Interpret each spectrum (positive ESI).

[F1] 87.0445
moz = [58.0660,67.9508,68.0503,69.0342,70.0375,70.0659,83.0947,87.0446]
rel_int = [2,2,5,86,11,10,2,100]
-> Neutral losses: H2O to 69.0342. Low-mass fragments fit 69.0342 C4H5O+. Retention 622 s. Energy setting: 35.

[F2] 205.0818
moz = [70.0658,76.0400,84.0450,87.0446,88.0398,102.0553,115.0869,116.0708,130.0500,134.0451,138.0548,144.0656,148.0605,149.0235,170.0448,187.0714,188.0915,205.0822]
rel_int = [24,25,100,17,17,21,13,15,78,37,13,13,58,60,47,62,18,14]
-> Tentatively glycyl-glutamate, NCC(=O)NC(CCC(=O)O)C(=O)O or a related isomer (C7H12N2O5, [M+H]+). Likely class: Carboxylic acids and derivatives. Retention 622 s. Energy setting: 35.
Possible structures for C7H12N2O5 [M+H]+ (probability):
- 0.59 glycyl-glutamate, NCC(=O)NC(CCC(=O)O)C(=O)O
- 0.41 not listed
Peaks:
- m/z 70.0658 C4H8N+ loss of C3H5NO5
- m/z 76.0400 C2H6NO2+ loss of C5H7NO3
- m/z 84.0450 C4H6NO+ loss of C3H7NO4
- m/z 87.0446 C4H7O2+ loss of C3H6N2O3
- m/z 88.0398 C3H6NO2+ loss of C4H7NO3
- m/z 102.0553 C4H8NO2+ loss of C3H5NO3
- m/z 115.0869 C5H11N2O+ loss of C2H2O4
- m/z 116.0708 C5H10NO2+ loss of C2H3NO3
- m/z 130.0500 C5H8NO3+ loss of C2H5NO2
- m/z 134.0451 C4H8NO4+ loss of C3H5NO
- m/z 144.0656 C6H10NO3+ loss of CH3NO2
- m/z 148.0605 C5H10NO4+ loss of C2H3NO
- m/z 170.0448 C7H8NO4+ loss of H2O + NH3
- m/z 187.0714 C7H11N2O4+ loss of H2O
- m/z 205.0822 C7H13N2O5+ precursor

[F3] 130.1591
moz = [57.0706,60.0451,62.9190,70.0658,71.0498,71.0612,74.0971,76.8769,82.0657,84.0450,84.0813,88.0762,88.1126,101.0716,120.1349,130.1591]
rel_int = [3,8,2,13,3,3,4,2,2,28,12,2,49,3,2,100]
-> The ion is C8H20N+. Retention 622 s. Energy setting: 35.

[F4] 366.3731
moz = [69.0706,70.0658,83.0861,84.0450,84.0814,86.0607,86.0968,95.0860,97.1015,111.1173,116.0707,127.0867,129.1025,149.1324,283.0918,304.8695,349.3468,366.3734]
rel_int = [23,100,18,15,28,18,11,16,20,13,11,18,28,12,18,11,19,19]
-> Ion C24H48NO+, likely [M+H]+ of C24H47NO; structure open. Retention 623 s. Energy setting: 35.
Peaks:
- m/z 69.0706 C5H9+
- m/z 70.0658 C4H8N+
- m/z 83.0861 C6H11+
- m/z 84.0450 C4H6NO+
- m/z 84.0814 C5H10N+
- m/z 86.0607 C4H8NO+
- m/z 86.0968 C5H12N+
- m/z 95.0860 C7H11+
- m/z 97.1015 C7H13+
- m/z 111.1173 C8H15+
- m/z 149.1324 C11H17+
- m/z 349.3468 C24H45O+ loss of NH3
- m/z 366.3734 C24H48NO+ precursor

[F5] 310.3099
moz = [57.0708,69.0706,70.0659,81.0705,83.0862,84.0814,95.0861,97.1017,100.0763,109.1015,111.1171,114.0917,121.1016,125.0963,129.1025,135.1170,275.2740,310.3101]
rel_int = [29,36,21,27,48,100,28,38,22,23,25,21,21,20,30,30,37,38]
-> The ion is C20H40NO+. Retention 623 s. Energy setting: 35.
Peaks:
- m/z 57.0708 C4H9+
- m/z 69.0706 C5H9+
- m/z 70.0659 C4H8N+
- m/z 81.0705 C6H9+
- m/z 83.0862 C6H11+
- m/z 84.0814 C5H10N+
- m/z 95.0861 C7H11+
- m/z 97.1017 C7H13+
- m/z 100.0763 C5H10NO+
- m/z 109.1015 C8H13+
- m/z 111.1171 C8H15+ loss of C12H25NO
- m/z 114.0917 C6H12NO+ loss of C14H28
- m/z 121.1016 C9H13+ loss of C11H27NO
- m/z 125.0963 C8H13O+ loss of C12H27N
- m/z 135.1170 C10H15+ loss of C10H25NO
- m/z 275.2740 C20H35+ loss of H2O + NH3
- m/z 310.3101 C20H40NO+ precursor

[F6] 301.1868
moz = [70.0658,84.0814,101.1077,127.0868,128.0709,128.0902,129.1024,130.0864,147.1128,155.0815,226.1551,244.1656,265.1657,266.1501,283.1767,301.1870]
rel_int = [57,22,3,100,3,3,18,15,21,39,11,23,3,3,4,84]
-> Tentatively glycylprolyllysine, NCCCCC(NC(=O)C1CCCN1C(=O)CN)C(=O)O or a related isomer (C13H24N4O4, [M+H]+). Likely class: Polypeptides. Retention 623 s. Energy setting: 35.
Possible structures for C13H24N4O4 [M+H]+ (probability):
- 0.54 glycylprolyllysine, NCCCCC(NC(=O)C1CCCN1C(=O)CN)C(=O)O
- 0.46 not listed
Peaks:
- m/z 70.0658 C4H8N+
- m/z 84.0814 C5H10N+
- m/z 127.0868 C6H11N2O+ loss of C7H14N2O3
- m/z 129.1024 C6H13N2O+ loss of C7H12N2O3
- m/z 130.0864 C6H12NO2+ loss of C7H13N3O2
- m/z 147.1128 C6H15N2O2+ loss of C7H10N2O2
- m/z 155.0815 C7H11N2O2+ loss of C6H14N2O2
- m/z 226.1551 C11H20N3O2+ loss of C2H5NO2
- m/z 244.1656 C11H22N3O3+ loss of C2H3NO
- m/z 283.1767 C13H23N4O3+ loss of H2O
- m/z 301.1870 C13H25N4O4+ precursor

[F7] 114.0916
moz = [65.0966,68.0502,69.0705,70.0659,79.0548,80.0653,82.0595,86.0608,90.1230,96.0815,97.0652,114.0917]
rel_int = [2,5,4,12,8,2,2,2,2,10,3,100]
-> Ion C6H12NO+, likely [M+H]+ of C6H11NO; structure open. Retention 624 s. Energy setting: 35.
Possible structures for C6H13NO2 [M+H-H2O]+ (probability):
- 0.08 Aminocaproic acid, NCCCCCC(=O)O
- 0.03 Leucine, CC(C)CC(N)C(=O)O
- 0.89 not listed
Peaks:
- m/z 68.0502 C4H6N+ loss of C2H6O
- m/z 69.0705 C5H9+ loss of CH3NO
- m/z 70.0659 C4H8N+ loss of C2H4O
- m/z 79.0548 C6H7+ loss of H2O + NH3
- m/z 86.0608 C4H8NO+ loss of C2H4
- m/z 96.0815 C6H10N+ loss of H2O
- m/z 97.0652 C6H9O+ loss of NH3
- m/z 114.0917 C6H12NO+ precursor

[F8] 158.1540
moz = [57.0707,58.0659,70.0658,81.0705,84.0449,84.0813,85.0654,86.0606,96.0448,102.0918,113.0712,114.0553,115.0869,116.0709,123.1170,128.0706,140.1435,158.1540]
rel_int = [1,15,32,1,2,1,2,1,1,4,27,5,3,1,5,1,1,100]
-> Likely 2,2,6,6-Tetramethyl-4-piperidinol, CC1(C)CC(O)CC(C)(C)N1 (C9H19NO, [M+H]+). Retention 625 s. Energy setting: 35.
Possible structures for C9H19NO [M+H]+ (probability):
- 0.73 2,2,6,6-Tetramethyl-4-piperidinol, CC1(C)CC(O)CC(C)(C)N1
- 0.27 not listed
Peaks:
- m/z 58.0659 C3H8N+ loss of C6H12O
- m/z 70.0658 C4H8N+ loss of C5H12O
- m/z 85.0654 C5H9O+ loss of C4H11N
- m/z 86.0606 C4H8NO+ loss of C5H12
- m/z 102.0918 C5H12NO+ loss of C4H8
- m/z 123.1170 C9H15+ loss of H2O + NH3
- m/z 158.1540 C9H20NO+ precursor

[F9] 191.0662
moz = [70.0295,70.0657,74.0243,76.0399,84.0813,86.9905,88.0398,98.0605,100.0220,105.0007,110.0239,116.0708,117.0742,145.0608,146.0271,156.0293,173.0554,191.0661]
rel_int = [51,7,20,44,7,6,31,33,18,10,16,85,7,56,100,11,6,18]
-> Ion C6H11N2O5+, likely [M+H]+ of C6H10N2O5; structure open. Retention 625 s. Energy setting: 35.
Possible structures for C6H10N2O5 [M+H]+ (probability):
- 0.08 NC(CC(=O)O)C(=O)NCC(=O)O
- 0.05 H-ASP(GLY-OH)-OH, NC(CC(=O)NCC(=O)O)C(=O)O
- 0.87 not listed
Peaks:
- m/z 70.0295 C3H4NO+ loss of C3H7NO4
- m/z 70.0657 C4H8N+ loss of C2H3NO5
- m/z 74.0243 C2H4NO2+ loss of C4H7NO3
- m/z 76.0399 C2H6NO2+ loss of C4H5NO3
- m/z 84.0813 C5H10N+ loss of CHNO5
- m/z 88.0398 C3H6NO2+ loss of C3H5NO3
- m/z 98.0605 C5H8NO+ loss of CH3NO4
- m/z 110.0239 C5H4NO2+ loss of CH7NO3
- m/z 116.0708 C5H10NO2+ loss of CHNO3
- m/z 145.0608 C5H9N2O3+ loss of CH2O2
- m/z 156.0293 C6H6NO4+ loss of H2O + NH3
- m/z 173.0554 C6H9N2O4+ loss of H2O
- m/z 191.0661 C6H11N2O5+ precursor

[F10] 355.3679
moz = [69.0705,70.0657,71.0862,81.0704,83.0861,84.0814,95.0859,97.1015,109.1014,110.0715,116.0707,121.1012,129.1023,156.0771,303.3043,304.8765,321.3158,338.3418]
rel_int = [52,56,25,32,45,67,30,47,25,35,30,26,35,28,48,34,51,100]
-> Tentatively the lipid FA 22:1 amide (C22H43NO, [M+NH4]+). Retention 626 s. Energy setting: 35.
Peaks:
- m/z 69.0705 C5H9+
- m/z 70.0657 C4H8N+
- m/z 71.0862 C5H11+
- m/z 81.0704 C6H9+
- m/z 83.0861 C6H11+
- m/z 84.0814 C5H10N+
- m/z 95.0859 C7H11+
- m/z 97.1015 C7H13+
- m/z 109.1014 C8H13+
- m/z 121.1012 C9H13+
- m/z 129.1023 C6H13N2O+
- m/z 338.3418 C22H44NO+ loss of NH3

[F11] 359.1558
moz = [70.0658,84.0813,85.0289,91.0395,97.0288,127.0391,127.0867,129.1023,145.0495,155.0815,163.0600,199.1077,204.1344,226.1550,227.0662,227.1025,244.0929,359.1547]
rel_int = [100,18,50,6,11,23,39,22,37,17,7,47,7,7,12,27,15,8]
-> [M+H]+ of C14H22N4O7; probably Pro-Glu-Asn, NC(=O)CC(NC(=O)C(CCC(=O)O)NC(=O)C1CCCN1)C(=O)O or a near isomer. Likely class: Peptidomimetics. Retention 626 s. Energy setting: 35.
Possible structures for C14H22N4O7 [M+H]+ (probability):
- 0.71 Pro-Glu-Asn, NC(=O)CC(NC(=O)C(CCC(=O)O)NC(=O)C1CCCN1)C(=O)O
- 0.29 not listed
Peaks:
- m/z 70.0658 C4H8N+
- m/z 84.0813 C5H10N+
- m/z 85.0289 C4H5O2+
- m/z 91.0395 C3H7O3+
- m/z 97.0288 C5H5O2+
- m/z 127.0391 C6H7O3+
- m/z 127.0867 C6H11N2O+
- m/z 129.1023 C6H13N2O+
- m/z 145.0495 C6H9O4+
- m/z 155.0815 C7H11N2O2+
- m/z 163.0600 C6H11O5+ loss of C8H12N4O2
- m/z 199.1077 C9H15N2O3+ loss of C5H8N2O4
- m/z 204.1344 C8H18N3O3+ loss of C6H5NO4
- m/z 226.1550 C11H20N3O2+ loss of C3H3NO5
- m/z 227.0662 C9H11N2O5+ loss of C5H12N2O2
- m/z 227.1025 C10H15N2O4+ loss of C4H8N2O3
- m/z 244.0929 C9H14N3O5+ loss of C5H9NO2
- m/z 359.1547 C14H23N4O7+ precursor

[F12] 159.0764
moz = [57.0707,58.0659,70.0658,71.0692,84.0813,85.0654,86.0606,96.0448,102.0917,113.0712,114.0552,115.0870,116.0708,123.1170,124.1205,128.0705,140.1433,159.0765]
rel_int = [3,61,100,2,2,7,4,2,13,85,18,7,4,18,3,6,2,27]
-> Ion C6H11N2O3+, likely [M+H]+ of C6H10N2O3; structure open. Retention 630 s. Energy setting: 35.
Peaks:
- m/z 58.0659 C3H8N+ loss of C3H3NO3
- m/z 70.0658 C4H8N+ loss of C2H3NO3
- m/z 85.0654 C5H9O+ loss of CH2N2O2
- m/z 113.0712 C5H9N2O+ loss of CH2O2
- m/z 114.0552 C5H8NO2+ loss of CH3NO
- m/z 115.0870 C5H11N2O+ loss of CO2
- m/z 116.0708 C5H10NO2+ loss of HNCO
- m/z 159.0765 C6H11N2O3+ precursor

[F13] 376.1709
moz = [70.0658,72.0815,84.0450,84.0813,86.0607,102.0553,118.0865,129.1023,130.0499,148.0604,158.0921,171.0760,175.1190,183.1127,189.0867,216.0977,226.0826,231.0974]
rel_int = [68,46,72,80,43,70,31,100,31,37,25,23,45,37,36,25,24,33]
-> Low-mass fragments fit 130.0499 C5H8NO3+, 129.1023 C6H13N2O+, 118.0865 C5H12NO2+, 102.0553 C4H8NO2+, 86.0607 C4H8NO+, 84.0813 C5H10N+, 84.0450 C4H6NO+, 72.0815 C4H10N+, 70.0658 C4H8N+. Retention 630 s. Energy setting: 35.

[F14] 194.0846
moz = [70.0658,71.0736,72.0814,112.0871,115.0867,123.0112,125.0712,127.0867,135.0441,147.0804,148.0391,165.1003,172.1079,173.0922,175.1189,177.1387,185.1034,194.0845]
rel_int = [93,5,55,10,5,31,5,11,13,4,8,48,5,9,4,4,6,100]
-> Tentative composition C7H16NO3S+. The spectrum may be mixed. Retention 631 s. Energy setting: 35.
Possible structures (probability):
- 0.13 C=C[N+](C)(C)CCCS(=O)(=O)O as [M]+ (in silico)
- 0.05 3-[2-hydroxypropyl(methyl)amino]propane-1-sulfonic acid, CC(O)CN(C)CCCS(=O)(=O)O as [M+H-H2O]+
- 0.04 C[N+](C)(CCO)CCCS(=O)(=O)[O-] as [M+H-H2O]+
- 0.78 not listed
Peaks:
- m/z 70.0658 C4H8N+ loss of C3H8O3S
- m/z 72.0814 C4H10N+ loss of C3H6O3S
- m/z 123.0112 C3H7O3S+ loss of C4H9N
- m/z 194.0845 C7H16NO3S+ precursor

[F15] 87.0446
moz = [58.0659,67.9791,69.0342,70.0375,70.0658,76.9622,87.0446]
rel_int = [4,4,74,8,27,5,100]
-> Neutral losses: H2O to 69.0342. Low-mass fragments fit 69.0342 C4H5O+. Retention 632 s. Energy setting: 35.

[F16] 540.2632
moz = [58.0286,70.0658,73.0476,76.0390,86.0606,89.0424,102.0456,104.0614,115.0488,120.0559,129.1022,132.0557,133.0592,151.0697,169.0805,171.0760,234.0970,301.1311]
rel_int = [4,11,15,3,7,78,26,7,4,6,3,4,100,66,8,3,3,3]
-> Low-mass fragments fit 120.0559 C6H6N3+, 86.0606 C4H8NO+, 70.0658 C4H8N+. Retention 633 s. Energy setting: 35.

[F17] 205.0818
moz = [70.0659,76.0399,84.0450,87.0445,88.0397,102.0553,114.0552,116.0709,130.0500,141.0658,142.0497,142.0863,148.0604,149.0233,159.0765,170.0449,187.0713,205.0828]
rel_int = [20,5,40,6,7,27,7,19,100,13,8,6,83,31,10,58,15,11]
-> Tentatively glycyl-glutamate, NCC(=O)NC(CCC(=O)O)C(=O)O or a related isomer (C7H12N2O5, [M+H]+). Likely class: Carboxylic acids and derivatives. Retention 633 s. Energy setting: 35.
Possible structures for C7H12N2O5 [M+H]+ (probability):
- 0.60 glycyl-glutamate, NCC(=O)NC(CCC(=O)O)C(=O)O
- 0.40 not listed
Peaks:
- m/z 70.0659 C4H8N+ loss of C3H5NO5
- m/z 76.0399 C2H6NO2+ loss of C5H7NO3
- m/z 84.0450 C4H6NO+ loss of C3H7NO4
- m/z 87.0445 C4H7O2+ loss of C3H6N2O3
- m/z 88.0397 C3H6NO2+ loss of C4H7NO3
- m/z 102.0553 C4H8NO2+ loss of C3H5NO3
- m/z 114.0552 C5H8NO2+ loss of C2H5NO3
- m/z 116.0709 C5H10NO2+ loss of C2H3NO3
- m/z 130.0500 C5H8NO3+ loss of C2H5NO2
- m/z 141.0658 C6H9N2O2+ loss of CH2O2 + H2O
- m/z 142.0497 C6H8NO3+ loss of CH5NO2
- m/z 148.0604 C5H10NO4+ loss of C2H3NO
- m/z 159.0765 C6H11N2O3+ loss of CH2O2
- m/z 170.0449 C7H8NO4+ loss of H2O + NH3
- m/z 187.0713 C7H11N2O4+ loss of H2O
- m/z 205.0828 C7H13N2O5+ precursor

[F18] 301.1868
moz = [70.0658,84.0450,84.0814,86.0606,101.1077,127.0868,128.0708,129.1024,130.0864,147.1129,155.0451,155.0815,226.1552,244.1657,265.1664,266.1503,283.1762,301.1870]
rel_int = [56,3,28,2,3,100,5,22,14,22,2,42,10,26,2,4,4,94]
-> Tentatively glycylprolyllysine, NCCCCC(NC(=O)C1CCCN1C(=O)CN)C(=O)O or a related isomer (C13H24N4O4, [M+H]+). Likely class: Polypeptides. Retention 634 s. Energy setting: 35.
Possible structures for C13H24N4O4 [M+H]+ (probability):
- 0.54 glycylprolyllysine, NCCCCC(NC(=O)C1CCCN1C(=O)CN)C(=O)O
- 0.46 not listed
Peaks:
- m/z 70.0658 C4H8N+
- m/z 84.0814 C5H10N+
- m/z 127.0868 C6H11N2O+ loss of C7H14N2O3
- m/z 128.0708 C6H10NO2+ loss of C7H15N3O2
- m/z 129.1024 C6H13N2O+ loss of C7H12N2O3
- m/z 130.0864 C6H12NO2+ loss of C7H13N3O2
- m/z 147.1129 C6H15N2O2+ loss of C7H10N2O2
- m/z 155.0815 C7H11N2O2+ loss of C6H14N2O2
- m/z 226.1552 C11H20N3O2+ loss of C2H5NO2
- m/z 244.1657 C11H22N3O3+ loss of C2H3NO
- m/z 283.1762 C13H23N4O3+ loss of H2O
- m/z 301.1870 C13H25N4O4+ precursor

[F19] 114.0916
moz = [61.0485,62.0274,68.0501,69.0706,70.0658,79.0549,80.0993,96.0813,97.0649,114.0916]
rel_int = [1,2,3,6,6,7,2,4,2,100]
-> Ion C6H12NO+, likely [M+H]+ of C6H11NO; structure open. Retention 634 s. Energy setting: 35.
Possible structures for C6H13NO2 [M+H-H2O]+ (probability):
- 0.08 Aminocaproic acid, NCCCCCC(=O)O
- 0.03 Leucine, CC(C)CC(N)C(=O)O
- 0.89 not listed
Peaks:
- m/z 68.0501 C4H6N+ loss of C2H6O
- m/z 69.0706 C5H9+ loss of CH3NO
- m/z 70.0658 C4H8N+ loss of C2H4O
- m/z 79.0549 C6H7+ loss of H2O + NH3
- m/z 96.0813 C6H10N+ loss of H2O
- m/z 97.0649 C6H9O+ loss of NH3
- m/z 114.0916 C6H12NO+ precursor

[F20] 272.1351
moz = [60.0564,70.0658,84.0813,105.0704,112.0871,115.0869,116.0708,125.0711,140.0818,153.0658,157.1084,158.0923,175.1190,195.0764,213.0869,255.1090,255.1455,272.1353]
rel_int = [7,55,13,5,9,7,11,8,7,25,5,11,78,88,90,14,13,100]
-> Ion C10H18N5O4+, likely [M+H]+ of C10H17N5O4; structure open. Likely class: Carboxylic acids and derivatives. Retention 634 s. Energy setting: 35.
Possible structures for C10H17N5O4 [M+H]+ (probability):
- 0.30 cyclo(L-arginyl-aspartyl), N=C(N)NCCCC1NC(=O)C(CC(=O)O)NC1=O
- 0.70 not listed
Peaks:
- m/z 70.0658 C4H8N+
- m/z 84.0813 C5H10N+ loss of C5H8N4O4
- m/z 112.0871 C5H10N3+ loss of C5H8N2O4
- m/z 115.0869 C5H11N2O+ loss of C5H7N3O3
- m/z 116.0708 C5H10NO2+ loss of C5H8N4O2
- m/z 125.0711 C6H9N2O+ loss of C4H9N3O3
- m/z 140.0818 C6H10N3O+ loss of C4H8N2O3
- m/z 153.0658 C7H9N2O2+ loss of C3H9N3O2
- m/z 157.1084 C6H13N4O+ loss of C4H5NO3
- m/z 158.0923 C6H12N3O2+ loss of C4H6N2O2
- m/z 175.1190 C6H15N4O2+ loss of C4H3NO2
- m/z 195.0764 C9H11N2O3+ loss of CH7N3O
- m/z 213.0869 C9H13N2O4+ loss of CH5N3
- m/z 255.1090 C10H15N4O4+ loss of NH3
- m/z 272.1353 C10H18N5O4+ precursor

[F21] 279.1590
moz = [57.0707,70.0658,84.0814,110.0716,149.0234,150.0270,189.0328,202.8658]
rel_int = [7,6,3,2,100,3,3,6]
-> Ion C16H23O4+, likely [M+H]+ of C16H22O4; structure open. Likely class: Benzene and substituted derivatives. A better scan would help confirm this. Retention 635 s. Energy setting: 35.
Possible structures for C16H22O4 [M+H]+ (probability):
- 0.23 Dibutyl phthalate, CCCCOC(=O)c1ccccc1C(=O)OCCCC
- 0.10 Diisobutyl phthalate, CC(C)COC(=O)c1ccccc1C(=O)OCC(C)C
- 0.08 Octyl hydrogen phthalate, CCCCCCCCOC(=O)c1ccccc1C(=O)O
- 0.03 1-O-butyl 2-O-tert-butyl benzene-1,2-dicarboxylate, CCCCOC(=O)c1ccccc1C(=O)OC(C)(C)C
- 0.56 not listed
Peaks:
- m/z 57.0707 C4H9+
- m/z 149.0234 C8H5O3+ loss of C8H18O

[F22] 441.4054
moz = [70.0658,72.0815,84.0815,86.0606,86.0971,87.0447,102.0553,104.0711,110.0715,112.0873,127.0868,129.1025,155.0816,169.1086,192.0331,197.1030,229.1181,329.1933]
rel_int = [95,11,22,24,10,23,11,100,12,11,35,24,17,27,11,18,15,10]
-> Tentative composition C26H53N2O3+. Retention 635 s. Energy setting: 35.
Peaks:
- m/z 70.0658 C4H8N+
- m/z 72.0815 C4H10N+
- m/z 84.0815 C5H10N+
- m/z 86.0606 C4H8NO+
- m/z 86.0971 C5H12N+
- m/z 87.0447 C4H7O2+
- m/z 102.0553 C4H8NO2+
- m/z 104.0711 C4H10NO2+
- m/z 127.0868 C6H11N2O+
- m/z 129.1025 C6H13N2O+
- m/z 155.0816 C7H11N2O2+

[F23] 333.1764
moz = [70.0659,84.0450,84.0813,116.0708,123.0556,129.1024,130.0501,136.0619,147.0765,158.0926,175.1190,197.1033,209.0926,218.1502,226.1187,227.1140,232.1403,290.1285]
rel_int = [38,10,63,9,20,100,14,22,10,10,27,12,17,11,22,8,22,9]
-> Tentatively Asp-Lys-Ala, CC(NC(=O)C(CCCCN)NC(=O)C(N)CC(=O)O)C(=O)O or a related isomer (C13H24N4O6, [M+H]+). Likely class: Polypeptides. The spectrum may be mixed. Retention 635 s. Energy setting: 35.
Possible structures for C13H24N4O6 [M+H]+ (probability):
- 0.14 Asp-Lys-Ala, CC(NC(=O)C(CCCCN)NC(=O)C(N)CC(=O)O)C(=O)O
- 0.05 aspartylalanyllysine, CC(NC(=O)C(N)CC(=O)O)C(=O)NC(CCCCN)C(=O)O
- 0.81 not listed
Peaks:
- m/z 70.0659 C4H8N+
- m/z 84.0450 C4H6NO+
- m/z 84.0813 C5H10N+
- m/z 116.0708 C5H10NO2+
- m/z 123.0556 C6H7N2O+
- m/z 129.1024 C6H13N2O+
- m/z 130.0501 C5H8NO3+
- m/z 147.0765 C5H11N2O3+ loss of C8H14N2O3
- m/z 158.0926 C6H12N3O2+ loss of C7H13NO4
- m/z 175.1190 C6H15N4O2+ loss of C7H10O4
- m/z 209.0926 C10H13N2O3+ loss of C3H12N2O3
- m/z 218.1502 C9H20N3O3+ loss of C4H5NO3
- m/z 226.1187 C10H16N3O3+ loss of C3H9NO3
- m/z 227.1140 C9H15N4O3+ loss of C4H10O3

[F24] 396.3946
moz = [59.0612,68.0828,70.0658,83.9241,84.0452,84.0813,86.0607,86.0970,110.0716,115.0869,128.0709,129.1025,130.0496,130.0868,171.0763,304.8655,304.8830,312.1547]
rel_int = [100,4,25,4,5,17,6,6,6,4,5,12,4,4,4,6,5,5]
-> Tentative composition C24H50N3O+. This ion alone may not settle the call. Retention 637 s. Energy setting: 35.
Peaks:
- m/z 59.0612 C2H7N2+
- m/z 70.0658 C4H8N+
- m/z 84.0452 C4H6NO+
- m/z 84.0813 C5H10N+
- m/z 86.0607 C4H8NO+
- m/z 86.0970 C5H12N+
- m/z 110.0716 C5H8N3+
- m/z 115.0869 C5H11N2O+
- m/z 129.1025 C6H13N2O+

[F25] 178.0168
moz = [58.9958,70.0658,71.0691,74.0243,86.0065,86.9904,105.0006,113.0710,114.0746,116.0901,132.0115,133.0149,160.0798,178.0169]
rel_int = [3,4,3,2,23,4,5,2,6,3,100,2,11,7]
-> Likely Tidiacic, O=C(O)C1CSC(C(=O)O)N1 (C5H7NO4S, [M+H]+). Likely class: Carboxylic acids and derivatives. Retention 639 s. Energy setting: 35.
Possible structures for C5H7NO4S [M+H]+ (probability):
- 0.74 Tidiacic, O=C(O)C1CSC(C(=O)O)N1
- 0.26 not listed
Peaks:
- m/z 86.0065 C3H4NS+ loss of C2H4O4
- m/z 105.0006 C3H5O2S+ loss of C2H3NO2
- m/z 132.0115 C4H6NO2S+ loss of CH2O2
- m/z 178.0169 C5H8NO4S+ precursor

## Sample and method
Sample origin: Bacteroides thetaiotaomicron
MS platform: Thermo Q-Exactive HF
Treatment: 13C-labelled inulin tracer
Strain: ATCC 29148
Time: 24 h
Material: microbial cells
Method: HILIC-HRMS
Sample: sample source: Bacteroides thetaiotaomicron cells
Title: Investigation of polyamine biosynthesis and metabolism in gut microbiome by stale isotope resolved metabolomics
